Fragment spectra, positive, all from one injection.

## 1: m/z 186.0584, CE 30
93.0575 <0.01> "C6H7N+•"
106.0654 <0.06> "C7H8N+ (CH4O2S lost)"
168.0481 <0.02> "C8H10NOS+ (H2O lost)"
186.0584 <1.00> "C8H12NO2S+ (precursor)"
Assignment: Best ion formula, uncertain: C8H12NO2S+. The call may need more than this one scan. Confidence 0.81. Observed at 10.7 min.

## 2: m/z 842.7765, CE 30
79.0544 <0.14> "C6H7+"
81.0701 <1.00> "C6H9+"
83.0856 <0.10> "C6H11+"
93.0700 <0.21> "C7H9+"
95.0857 <0.65> "C7H11+"
105.0701 <0.07> "C8H9+"
107.0857 <0.30> "C8H11+"
109.1014 <0.46> "C8H13+"
119.0859 <0.17> "C9H11+"
121.1014 <0.42> "C9H13+"
123.1171 <0.24> "C9H15+"
133.1013 <0.11> "C10H13+"
135.1170 <0.22> "C10H15+"
137.1327 <0.15> "C10H17+"
147.1168 <0.15> "C11H15+"
149.1327 <0.30> "C11H17+"
159.1171 <0.10> "C12H15+"
161.1326 <0.15> "C12H17+"
163.1481 <0.16> "C12H19+"
173.1335 <0.07> "C13H17+"
175.1490 <0.11> "C13H19+"
177.1640 <0.10> "C13H21+"
189.1640 <0.14> "C14H21+"
191.1806 <0.09> "C14H23+"
201.1642 <0.07> "C15H21+"
203.1798 <0.12> "C15H23+"
217.1953 <0.07> "C16H25+"
545.5060 <0.08>
Assignment: Best ion formula, uncertain: C58H100NO2+. Confidence 0.58. Observed at 10.7 min.

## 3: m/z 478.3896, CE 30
88.1122 <1.00> "C5H14N+"
Assignment: Ion formula C29H52NO4+; adduct and structure open. This scan alone may not settle the call. Confidence 0.93. Observed at 10.7 min.

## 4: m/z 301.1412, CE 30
105.0697 <0.01> "C8H9+ (C8H13NaO4 lost)"
106.0652 <0.02>
107.0854 <0.01> "C8H11+ (C8H11NaO4 lost)"
133.1015 <0.01> "C10H13+ (C6H9NaO4 lost)"
135.1170 <0.01> "C10H15+ (C6H7NaO4 lost)"
147.1166 <0.01> "C11H15+ (C5H7NaO4 lost)"
161.1326 <0.02> "C12H17+ (C4H5NaO4 lost)"
301.1431 <1.00> "C16H22NaO4+ (precursor)"
Assignment: Best ion formula, uncertain: C16H22NaO4+. This scan alone may not settle the call. Confidence 0.90. Observed at 10.7 min.
Possible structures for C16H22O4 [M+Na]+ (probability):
  Dibutyl phthalate, CCCCOC(=O)c1ccccc1C(=O)OCCCC, p=33%
  ditert-butyl benzene-1,4-dicarboxylate, CC(C)(C)OC(=O)c1ccc(C(=O)OC(C)(C)C)cc1, p=3%
  not listed, p=64%

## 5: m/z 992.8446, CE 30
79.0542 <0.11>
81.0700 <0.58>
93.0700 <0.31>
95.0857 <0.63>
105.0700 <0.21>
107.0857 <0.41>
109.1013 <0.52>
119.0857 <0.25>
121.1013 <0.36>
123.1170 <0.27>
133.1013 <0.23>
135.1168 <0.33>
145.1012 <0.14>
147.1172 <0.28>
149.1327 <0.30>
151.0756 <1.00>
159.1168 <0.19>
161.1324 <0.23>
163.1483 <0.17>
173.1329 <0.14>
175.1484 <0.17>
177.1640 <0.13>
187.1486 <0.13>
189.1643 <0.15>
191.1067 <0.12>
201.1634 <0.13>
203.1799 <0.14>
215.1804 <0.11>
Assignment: By mass alone: 173.1329 C13H17+, 163.1483 C12H19+, 161.1324 C12H17+, 159.1168 C12H15+, 151.0756 C9H11O2+, 149.1327 C11H17+, 147.1172 C11H15+, 145.1012 C11H13+, 135.1168 C10H15+, 133.1013 C10H13+, 123.1170 C9H15+, 121.1013 C9H13+, 119.0857 C9H11+, 109.1013 C8H13+, 107.0857 C8H11+, 105.0700 C8H9+, 95.0857 C7H11+, 93.0700 C7H9+, 81.0700 C6H9+, 79.0542 C6H7+. No confident formula. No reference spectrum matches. Observed at 10.7 min.

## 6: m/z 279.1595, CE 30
149.0236 <1.00> "C8H5O3+ (C8H18O lost)"
Assignment: Tentatively Dibutyl phthalate, CCCCOC(=O)c1ccccc1C(=O)OCCCC or a related isomer (C16H22O4, [M+H]+). Likely class: Benzene and substituted derivatives. Confidence 0.56. Observed at 10.7 min.
Possible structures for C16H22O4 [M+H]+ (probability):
  Dibutyl phthalate, CCCCOC(=O)c1ccccc1C(=O)OCCCC, p=47%
  Diisobutyl phthalate, CC(C)COC(=O)c1ccccc1C(=O)OCC(C)C, p=5%
  Octyl hydrogen phthalate, CCCCCCCCOC(=O)c1ccccc1C(=O)O, p=5%
  not listed, p=43%

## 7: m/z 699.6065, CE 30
95.0856 <0.01> "C7H11+"
109.1013 <0.01> "C8H13+"
135.1169 <0.01> "C10H15+"
147.1167 <0.02> "C11H15+"
149.1332 <0.01>
161.1335 <0.01> "C12H17+"
174.8928 <0.01>
175.1489 <0.01>
303.2299 <0.18> "C18H32NaO2+"
397.3850 <0.02>
699.6061 <1.00> "C47H80NaO2+ (precursor)"
Assignment: Likely SE 29:1/18:2, CCCCCC=CCC=CCCCCCCCC(=O)OC1CCC2(C)C(=CCC3C2CCC2(C)C(C(C)CCC(CC)C(C)C)CCC32)C1 or a close isomer (C47H80O2, [M+Na]+). Likely class: Steroids and steroid derivatives. Confidence 0.80. Observed at 10.7 min.
Possible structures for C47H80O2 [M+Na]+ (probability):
  SE 29:1/18:2, CCCCCC=CCC=CCCCCCCCC(=O)OC1CCC2(C)C(=CCC3C2CCC2(C)C(C(C)CCC(CC)C(C)C)CCC32)C1, p=80%
  not listed, p=20%

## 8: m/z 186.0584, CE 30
93.0573 <0.01> "C6H7N+•"
106.0653 <0.06> "C7H8N+ (CH4O2S lost)"
168.0478 <0.02> "C8H10NOS+ (H2O lost)"
186.0583 <1.00> "C8H12NO2S+ (precursor)"
Assignment: Best ion formula, uncertain: C8H12NO2S+. The call may need more than this one scan. Confidence 0.82. Observed at 10.8 min.

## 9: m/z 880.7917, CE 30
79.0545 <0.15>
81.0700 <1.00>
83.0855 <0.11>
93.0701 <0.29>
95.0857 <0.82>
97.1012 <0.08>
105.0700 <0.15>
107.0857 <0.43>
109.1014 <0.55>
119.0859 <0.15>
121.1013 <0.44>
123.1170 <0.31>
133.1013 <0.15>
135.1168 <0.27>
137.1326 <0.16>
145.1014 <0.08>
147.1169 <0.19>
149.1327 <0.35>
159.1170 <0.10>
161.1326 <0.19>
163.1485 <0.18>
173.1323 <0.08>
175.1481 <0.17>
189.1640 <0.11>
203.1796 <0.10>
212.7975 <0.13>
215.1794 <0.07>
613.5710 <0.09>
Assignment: By mass alone: 173.1323 C13H17+, 163.1485 C12H19+, 161.1326 C12H17+, 159.1170 C12H15+, 149.1327 C11H17+, 147.1169 C11H15+, 145.1014 C11H13+, 137.1326 C10H17+, 135.1168 C10H15+, 133.1013 C10H13+, 123.1170 C9H15+, 121.1013 C9H13+, 119.0859 C9H11+, 109.1014 C8H13+, 107.0857 C8H11+, 105.0700 C8H9+, 97.1012 C7H13+, 95.0857 C7H11+, 93.0701 C7H9+, 83.0855 C6H11+, 81.0700 C6H9+, 79.0545 C6H7+. No confident formula. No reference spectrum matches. Observed at 10.8 min.

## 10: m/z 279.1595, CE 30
149.0235 <1.00> "C8H5O3+ (C8H18O lost)"
205.0860 <0.02>
Assignment: Tentatively Dibutyl phthalate, CCCCOC(=O)c1ccccc1C(=O)OCCCC or a related isomer (C16H22O4, [M+H]+). Likely class: Benzene and substituted derivatives. Confidence 0.61. Observed at 10.8 min.
Possible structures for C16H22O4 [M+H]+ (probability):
  Dibutyl phthalate, CCCCOC(=O)c1ccccc1C(=O)OCCCC, p=48%
  Diisobutyl phthalate, CC(C)COC(=O)c1ccccc1C(=O)OCC(C)C, p=7%
  Octyl hydrogen phthalate, CCCCCCCCOC(=O)c1ccccc1C(=O)O, p=6%
  Butyl isobutyl phthalate, CCCCOC(=O)c1ccccc1C(=O)OCC(C)C, p=4%
  not listed, p=35%

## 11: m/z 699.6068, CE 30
81.0700 <0.01> "C6H9+"
95.0857 <0.01> "C7H11+"
107.0858 <0.01>
109.1010 <0.01> "C8H13+"
109.9429 <0.01>
135.1173 <0.01> "C10H15+"
147.1171 <0.01> "C11H15+"
149.1331 <0.01> "C11H17+"
161.1317 <0.01>
174.8932 <0.01>
217.0278 <0.02>
230.7597 <0.01>
303.2300 <0.19> "C18H32NaO2+"
305.2468 <0.01>
397.3877 <0.01>
443.4912 <0.01>
477.7203 <0.01>
699.6058 <1.00> "C47H80NaO2+ (precursor)"
Assignment: Likely SE 29:1/18:2, CCCCCC=CCC=CCCCCCCCC(=O)OC1CCC2(C)C(=CCC3C2CCC2(C)C(C(C)CCC(CC)C(C)C)CCC32)C1 or a close isomer (C47H80O2, [M+Na]+). Likely class: Steroids and steroid derivatives. Confidence 0.79. Observed at 10.8 min.
Possible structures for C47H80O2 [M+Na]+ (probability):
  SE 29:1/18:2, CCCCCC=CCC=CCCCCCCCC(=O)OC1CCC2(C)C(=CCC3C2CCC2(C)C(C(C)CCC(CC)C(C)C)CCC32)C1, p=79%
  not listed, p=21%

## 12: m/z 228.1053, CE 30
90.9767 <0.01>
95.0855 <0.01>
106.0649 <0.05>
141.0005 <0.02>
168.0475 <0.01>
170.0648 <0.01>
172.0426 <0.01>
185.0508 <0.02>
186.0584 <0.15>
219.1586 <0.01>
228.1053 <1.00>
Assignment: Losses from the precursor: C3H6 to 186.0584. Candidate ion formulas, none certain: C11H18NO2S+ 0.77. Top candidate: [M+H]+ of C11H17NO2S. Assuming C11H18NO2S+: fragment formulas: 186.0584 C8H12NO2S+, 172.0426 C7H10NO2S+, 168.0475 C8H10NOS+, 141.0005 C6H5O2S+, 106.0649 C7H8N+, 95.0855 C7H11+. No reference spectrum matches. Observed at 10.8 min.

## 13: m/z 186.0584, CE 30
93.0573 <0.01> "C6H7N+•"
106.0653 <0.06> "C7H8N+ (CH4O2S lost)"
168.0478 <0.02> "C8H10NOS+ (H2O lost)"
186.0583 <1.00> "C8H12NO2S+ (precursor)"
Assignment: Best ion formula, uncertain: C8H12NO2S+. The call may need more than this one scan. Confidence 0.82. Observed at 10.8 min.

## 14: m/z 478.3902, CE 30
88.1122 <1.00> "C5H14N+"
Assignment: Best ion formula, uncertain: C29H52NO4+. Confidence 0.68. Observed at 10.8 min.

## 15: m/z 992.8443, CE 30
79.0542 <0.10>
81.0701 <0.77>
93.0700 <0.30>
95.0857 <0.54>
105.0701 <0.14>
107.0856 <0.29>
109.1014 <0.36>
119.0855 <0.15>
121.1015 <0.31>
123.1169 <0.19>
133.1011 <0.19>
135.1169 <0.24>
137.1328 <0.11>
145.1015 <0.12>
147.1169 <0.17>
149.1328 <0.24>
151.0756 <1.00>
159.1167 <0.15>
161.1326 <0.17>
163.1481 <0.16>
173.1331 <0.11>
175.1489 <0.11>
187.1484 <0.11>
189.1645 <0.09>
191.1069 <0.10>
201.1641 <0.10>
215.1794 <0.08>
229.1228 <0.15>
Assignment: By mass alone: 173.1331 C13H17+, 163.1481 C12H19+, 161.1326 C12H17+, 159.1167 C12H15+, 151.0756 C9H11O2+, 149.1328 C11H17+, 147.1169 C11H15+, 145.1015 C11H13+, 137.1328 C10H17+, 135.1169 C10H15+, 133.1011 C10H13+, 123.1169 C9H15+, 121.1015 C9H13+, 119.0855 C9H11+, 109.1014 C8H13+, 107.0856 C8H11+, 105.0701 C8H9+, 95.0857 C7H11+, 93.0700 C7H9+, 81.0701 C6H9+, 79.0542 C6H7+. No confident formula. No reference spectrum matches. Observed at 10.8 min.

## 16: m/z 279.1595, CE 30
149.0235 <1.00> "C8H5O3+ (C8H18O lost)"
205.0862 <0.02>
Assignment: Tentatively Dibutyl phthalate, CCCCOC(=O)c1ccccc1C(=O)OCCCC or a related isomer (C16H22O4, [M+H]+). Likely class: Benzene and substituted derivatives. Confidence 0.61. Observed at 10.8 min.
Possible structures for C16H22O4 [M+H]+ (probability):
  Dibutyl phthalate, CCCCOC(=O)c1ccccc1C(=O)OCCCC, p=47%
  Diisobutyl phthalate, CC(C)COC(=O)c1ccccc1C(=O)OCC(C)C, p=6%
  Octyl hydrogen phthalate, CCCCCCCCOC(=O)c1ccccc1C(=O)O, p=5%
  not listed, p=42%

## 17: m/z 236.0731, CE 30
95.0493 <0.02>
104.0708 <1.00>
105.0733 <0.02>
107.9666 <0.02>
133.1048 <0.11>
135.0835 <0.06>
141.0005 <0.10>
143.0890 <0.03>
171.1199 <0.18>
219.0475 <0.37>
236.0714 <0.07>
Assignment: Losses from the precursor: NH3 to 219.0475. By mass alone: 104.0708 C4H10NO2+. No confident formula. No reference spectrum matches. Observed at 10.8 min.

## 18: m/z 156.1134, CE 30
84.0809 <0.14> "C5H10N+ (C2H4N2O lost)"
111.0918 <1.00> "C6H11N2+ (CH3NO lost)"
112.0760 <0.07> "C6H10NO+ (CH4N2 lost)"
156.1134 <0.17> "C7H14N3O+ (precursor)"
Assignment: C7H14N3O+; most likely C7H13N3O as [M+H]+. No structure assigned. Likely class: Carboxylic acids and derivatives. Confidence 0.71. Observed at 10.8 min.

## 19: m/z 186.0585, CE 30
93.0575 <0.01> "C6H7N+•"
106.0653 <0.06> "C7H8N+ (CH4O2S lost)"
168.0478 <0.02> "C8H10NOS+ (H2O lost)"
186.0583 <1.00> "C8H12NO2S+ (precursor)"
Assignment: Best ion formula, uncertain: C8H12NO2S+. The call may need more than this one scan. Confidence 0.81. Observed at 10.8 min.

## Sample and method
Organism or sample type: Arabidopsis thaliana
Instrument: Thermo Q Exactive HF hybrid Orbitrap
Run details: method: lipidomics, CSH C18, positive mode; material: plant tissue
Title: Arabidopsis Nit1 knockout metabolomics
Repository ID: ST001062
